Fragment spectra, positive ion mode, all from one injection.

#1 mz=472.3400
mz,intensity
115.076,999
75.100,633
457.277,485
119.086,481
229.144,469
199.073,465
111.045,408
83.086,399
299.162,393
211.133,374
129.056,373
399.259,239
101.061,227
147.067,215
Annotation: By mass alone: 119.086 C9H11+, 115.076 C6H11O2+, 111.045 C6H7O2+, 83.086 C6H11+. Elutes at 322 s.

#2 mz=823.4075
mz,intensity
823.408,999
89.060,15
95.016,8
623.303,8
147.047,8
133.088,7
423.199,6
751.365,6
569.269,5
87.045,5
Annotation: Tentative composition C40H64NaO16+. Estimated probability 0.85. Elutes at 325 s.
Assigned peaks: 823.408 C40H64NaO16+ (precursor); 623.303 C30H48NaO12+; 423.199 C20H32NaO8+; 89.060 C4H9O2+

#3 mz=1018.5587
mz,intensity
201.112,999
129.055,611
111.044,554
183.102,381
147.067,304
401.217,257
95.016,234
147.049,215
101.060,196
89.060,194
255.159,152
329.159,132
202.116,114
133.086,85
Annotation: C50H84NO20+; most likely C50H80O20 as [M+NH4]+. No structure assigned. Estimated probability 0.82. Elutes at 332 s.
Ranked candidates for C50H80O20 [M+NH4]+: 24% O=C1CCCCC(=O)OCCCCOC(=O)CCCCC(=O)OCCCCOC(=O)CCCCC(=O)OCCCCOC(=O)CCCCC(=O)OCCCCOC(=O)CCCCC(=O)OCCCCO1; 76% something else
Assigned peaks: 401.217 C20H33O8+; 329.159 C16H25O7+; 255.159 C14H23O4+; 201.112 C10H17O4+; 183.102 C10H15O3+; 133.086 C6H13O3+; 129.055 C6H9O3+; 111.044 C6H7O2+; 101.060 C5H9O2+; 89.060 C4H9O2+

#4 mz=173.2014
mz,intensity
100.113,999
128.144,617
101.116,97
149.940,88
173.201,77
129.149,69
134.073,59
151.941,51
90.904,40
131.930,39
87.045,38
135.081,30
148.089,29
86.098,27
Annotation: Tentative composition C10H25N2+. The call may need more than this one scan. Estimated probability 0.69. Elutes at 368 s.
Assigned peaks: 173.201 C10H25N2+ (precursor); 128.144 C8H18N+; 100.113 C6H14N+

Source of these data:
Listed for the study as a whole: Homo sapiens, environmental samples
Acquired on: Orbitrap (Q-Exactive)
Study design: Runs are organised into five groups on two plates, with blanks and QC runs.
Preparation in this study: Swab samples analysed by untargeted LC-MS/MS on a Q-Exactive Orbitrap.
Material: swab
